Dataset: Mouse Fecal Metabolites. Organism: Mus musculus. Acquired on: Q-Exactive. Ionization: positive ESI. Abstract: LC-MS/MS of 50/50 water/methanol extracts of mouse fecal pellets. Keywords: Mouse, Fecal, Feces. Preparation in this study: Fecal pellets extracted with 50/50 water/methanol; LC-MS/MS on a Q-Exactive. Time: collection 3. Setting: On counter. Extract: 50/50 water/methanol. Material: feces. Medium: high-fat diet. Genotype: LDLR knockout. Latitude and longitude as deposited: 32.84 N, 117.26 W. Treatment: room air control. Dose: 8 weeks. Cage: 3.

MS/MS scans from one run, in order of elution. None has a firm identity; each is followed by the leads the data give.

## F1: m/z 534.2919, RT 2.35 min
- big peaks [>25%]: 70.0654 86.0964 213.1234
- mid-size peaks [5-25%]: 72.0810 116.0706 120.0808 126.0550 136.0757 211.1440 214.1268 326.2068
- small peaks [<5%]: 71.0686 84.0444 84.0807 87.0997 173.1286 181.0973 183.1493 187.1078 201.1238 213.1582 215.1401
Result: C26H40N5O7+; most likely C26H39N5O7 as [M+H]+. No structure assigned. A better scan would help confirm this. (p = 0.90)

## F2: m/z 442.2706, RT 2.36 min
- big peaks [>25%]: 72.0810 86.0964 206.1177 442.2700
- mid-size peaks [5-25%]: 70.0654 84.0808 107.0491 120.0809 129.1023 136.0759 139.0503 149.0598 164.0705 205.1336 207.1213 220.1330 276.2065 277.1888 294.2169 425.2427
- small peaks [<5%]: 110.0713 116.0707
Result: Fragment formulas: 206.1177 C12H16NO2+, 86.0964 C5H12N+, 72.0810 C4H10N+, 70.0654 C4H8N+. C25H36N3O4+; most likely C25H35N3O4 as [M+H]+. No structure assigned. Likely class: Phenols. (p = 0.85).
Ranked candidates for C25H35N3O4 [M+H]+: NCCCCN(CCCNC(=O)CCc1ccc(O)cc1)C(=O)CCc1ccc(O)cc1 (in silico) (9%) | O=C(CCc1ccc(O)cc1)NCCCCNCCCNC(=O)CCc1ccc(O)cc1 (in silico) (5%) | other (86%)

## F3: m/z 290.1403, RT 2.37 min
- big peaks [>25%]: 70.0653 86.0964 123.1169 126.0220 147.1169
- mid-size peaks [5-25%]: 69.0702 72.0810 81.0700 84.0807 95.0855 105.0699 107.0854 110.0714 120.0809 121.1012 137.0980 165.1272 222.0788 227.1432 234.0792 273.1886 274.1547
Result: Assigned ions: 147.1169 C11H15+, 126.0220 C2H8NO3S+, 123.1169 C9H15+, 86.0964 C5H12N+, 70.0653 C4H8N+, 69.0702 C5H9+. C13H24NO4S+; most likely C13H23NO4S as [M+H]+. No structure assigned. (p = 0.85).
Ranked candidates for C13H23NO4S [M+H]+: CC(C)=CCCC(C)=CCC(=O)NCCS(=O)(=O)O (in silico) (17%) | other (83%)
